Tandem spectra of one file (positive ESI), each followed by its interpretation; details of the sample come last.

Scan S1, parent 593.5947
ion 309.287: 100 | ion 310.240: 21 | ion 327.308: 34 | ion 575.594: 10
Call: Composition C38H77N2O2+; not identified further. This scan alone may not settle the call. Elutes at 3758 s.

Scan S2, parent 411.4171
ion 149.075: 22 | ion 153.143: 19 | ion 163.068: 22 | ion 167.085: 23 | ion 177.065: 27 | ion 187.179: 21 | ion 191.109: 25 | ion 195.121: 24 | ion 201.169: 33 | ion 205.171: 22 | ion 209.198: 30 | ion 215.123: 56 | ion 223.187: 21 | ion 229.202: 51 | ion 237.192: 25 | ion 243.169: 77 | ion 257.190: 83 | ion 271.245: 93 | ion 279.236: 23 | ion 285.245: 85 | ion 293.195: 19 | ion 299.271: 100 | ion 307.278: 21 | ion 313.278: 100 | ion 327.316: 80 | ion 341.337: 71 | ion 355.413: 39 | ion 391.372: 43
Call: Ion formula probably C27H55O2+. This scan alone may not settle the call. Some main peaks are unassigned, so the spectrum may be mixed. Elutes at 3754 s.

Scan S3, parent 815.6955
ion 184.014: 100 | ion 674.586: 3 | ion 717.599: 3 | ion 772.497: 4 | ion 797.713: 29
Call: Ion formula probably C47H96N2O6P+. This scan alone may not settle the call. Elutes at 3757 s.

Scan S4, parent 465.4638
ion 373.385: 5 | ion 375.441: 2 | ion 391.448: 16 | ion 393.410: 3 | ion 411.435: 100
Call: Ion formula probably C31H61O2+. This ion alone may not settle the call. Elutes at 3754 s.

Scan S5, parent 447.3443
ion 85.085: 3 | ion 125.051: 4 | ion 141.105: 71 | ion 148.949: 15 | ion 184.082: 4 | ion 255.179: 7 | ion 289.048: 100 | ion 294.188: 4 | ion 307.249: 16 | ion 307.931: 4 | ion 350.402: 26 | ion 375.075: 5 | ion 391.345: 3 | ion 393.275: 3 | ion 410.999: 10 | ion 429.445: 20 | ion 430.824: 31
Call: Ion formula probably C28H47O4+. This scan alone may not settle the call. Some main peaks are unassigned, so the spectrum may be mixed. Elutes at 3777 s.

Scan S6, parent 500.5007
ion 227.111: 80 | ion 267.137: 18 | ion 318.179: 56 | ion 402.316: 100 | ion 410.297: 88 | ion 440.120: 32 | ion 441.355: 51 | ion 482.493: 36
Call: Ion formula probably C31H66NO3+. This ion alone may not settle the call. Elutes at 3756 s.

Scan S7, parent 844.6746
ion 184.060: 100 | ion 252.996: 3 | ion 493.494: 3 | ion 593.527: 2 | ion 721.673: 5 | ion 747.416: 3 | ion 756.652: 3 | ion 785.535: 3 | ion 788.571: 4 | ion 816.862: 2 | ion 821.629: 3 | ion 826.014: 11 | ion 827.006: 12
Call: C48H95NO8P+; most likely C48H94NO8P as [M+H]+. No structure assigned. This scan alone may not settle the call. Elutes at 3743 s.
Peaks:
  184.060 = C8H10NO4+

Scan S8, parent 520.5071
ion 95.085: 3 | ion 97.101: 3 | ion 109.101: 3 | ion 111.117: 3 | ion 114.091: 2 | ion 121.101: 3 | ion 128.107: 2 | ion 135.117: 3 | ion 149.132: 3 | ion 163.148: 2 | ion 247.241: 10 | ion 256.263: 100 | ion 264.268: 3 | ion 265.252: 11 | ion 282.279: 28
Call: Tentatively N-hexadecanoyloctadec-9-enamide, CCCCCCCCC=CCCCCCCCC(=O)NC(=O)CCCCCCCCCCCCCCC or a related isomer (C34H65NO2, [M+H]+). Class: Fatty Acyls. Elutes at 3743 s.
Ranked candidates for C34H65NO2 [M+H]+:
  N-hexadecanoyloctadec-9-enamide, CCCCCCCCC=CCCCCCCCC(=O)NC(=O)CCCCCCCCCCCCCCC, p=0.61
  other, p=0.39
Peaks:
  247.241 = C18H31+
  256.263 = C16H34NO+
  265.252 = C18H33O+
  282.279 = C18H36NO+

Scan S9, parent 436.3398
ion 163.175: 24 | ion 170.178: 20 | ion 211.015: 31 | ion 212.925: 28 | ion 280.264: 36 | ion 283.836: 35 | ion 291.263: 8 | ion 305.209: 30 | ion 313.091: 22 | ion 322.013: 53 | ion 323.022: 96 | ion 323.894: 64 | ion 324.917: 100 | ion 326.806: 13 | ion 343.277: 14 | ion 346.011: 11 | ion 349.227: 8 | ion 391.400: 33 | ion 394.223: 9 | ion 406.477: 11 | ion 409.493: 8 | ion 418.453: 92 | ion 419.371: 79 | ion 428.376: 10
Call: Ion formula probably C26H46NO4+. Some main peaks are unassigned, so the spectrum may be mixed. Elutes at 3781 s.

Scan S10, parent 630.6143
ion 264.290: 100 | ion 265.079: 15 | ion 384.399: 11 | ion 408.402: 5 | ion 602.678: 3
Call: Ion formula probably C42H80NO2+. This scan alone may not settle the call. Some main peaks are unassigned, so the spectrum may be mixed. Elutes at 3768 s.

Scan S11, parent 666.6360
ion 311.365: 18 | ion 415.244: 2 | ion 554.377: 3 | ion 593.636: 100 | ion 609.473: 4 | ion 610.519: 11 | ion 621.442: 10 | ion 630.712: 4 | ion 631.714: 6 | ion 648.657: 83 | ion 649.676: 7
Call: Ion formula probably C42H84NO4+. Elutes at 3769 s.

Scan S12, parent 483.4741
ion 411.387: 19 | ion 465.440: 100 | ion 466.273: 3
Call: Ion formula probably C31H63O3+. This scan alone may not settle the call. Some main peaks are unassigned, so the spectrum may be mixed. Elutes at 3754 s.

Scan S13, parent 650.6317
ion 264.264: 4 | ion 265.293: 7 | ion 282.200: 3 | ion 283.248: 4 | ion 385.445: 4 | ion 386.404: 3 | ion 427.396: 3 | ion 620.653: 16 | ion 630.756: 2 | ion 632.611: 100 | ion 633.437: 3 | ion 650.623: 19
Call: Ion formula probably C42H82NO3+. What was isolated is the M+2 isotope of that ion. Elutes at 3777 s.

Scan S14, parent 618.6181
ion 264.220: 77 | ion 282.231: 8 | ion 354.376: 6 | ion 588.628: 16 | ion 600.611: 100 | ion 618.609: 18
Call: Reads as inorganic or metal-containing ion. Elutes at 3744 s.

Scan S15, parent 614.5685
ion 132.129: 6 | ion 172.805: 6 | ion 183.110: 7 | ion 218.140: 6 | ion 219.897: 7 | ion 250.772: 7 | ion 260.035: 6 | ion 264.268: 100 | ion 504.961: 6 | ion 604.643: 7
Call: Ion formula probably C37H76NO5+. Elutes at 3791 s.
Peaks:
  264.268 = C18H34N+

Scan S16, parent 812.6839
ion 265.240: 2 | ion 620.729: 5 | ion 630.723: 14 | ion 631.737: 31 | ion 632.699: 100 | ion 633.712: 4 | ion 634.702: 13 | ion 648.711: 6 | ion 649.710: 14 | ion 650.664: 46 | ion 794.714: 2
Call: Ion formula probably C48H92NO8+. What was isolated is the M+2 isotope of that ion. Elutes at 3776 s.

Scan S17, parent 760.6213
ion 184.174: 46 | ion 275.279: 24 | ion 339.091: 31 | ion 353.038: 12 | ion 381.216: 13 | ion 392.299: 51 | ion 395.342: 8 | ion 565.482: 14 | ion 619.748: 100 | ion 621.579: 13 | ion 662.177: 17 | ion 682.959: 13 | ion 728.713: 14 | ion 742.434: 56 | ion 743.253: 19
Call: Ion formula probably C43H87NO7P+. This scan alone may not settle the call. Elutes at 3772 s.

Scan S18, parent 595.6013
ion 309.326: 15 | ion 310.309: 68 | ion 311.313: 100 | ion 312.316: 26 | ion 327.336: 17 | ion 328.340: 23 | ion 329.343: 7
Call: Ion formula probably C38H77N2O2+. What was isolated is the M+2 isotope of that ion. Elutes at 3764 s.

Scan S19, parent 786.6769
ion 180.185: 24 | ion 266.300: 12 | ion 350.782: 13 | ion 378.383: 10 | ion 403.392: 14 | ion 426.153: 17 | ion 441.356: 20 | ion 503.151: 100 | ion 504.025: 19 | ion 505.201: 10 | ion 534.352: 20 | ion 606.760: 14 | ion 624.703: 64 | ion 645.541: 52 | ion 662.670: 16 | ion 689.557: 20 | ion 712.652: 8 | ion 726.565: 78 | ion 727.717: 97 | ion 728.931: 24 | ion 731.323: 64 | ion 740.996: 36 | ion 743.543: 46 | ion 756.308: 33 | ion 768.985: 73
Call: Ion formula probably C46H92NO8+. This scan alone may not settle the call. Elutes at 3733 s.

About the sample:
Organism or sample type: Mus musculus
Acquired on: LTQ Orbitrap Velos
Extract: MPLEx chloroform/methanol, lipid phase
Strain: C57BL/6J
Time: 1 days
Method: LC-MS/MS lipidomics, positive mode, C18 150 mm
Material: brain cortex
Treatment: West Nile virus E218A mutant
Data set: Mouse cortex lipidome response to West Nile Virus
Tags: omics, lipidomics, WNV
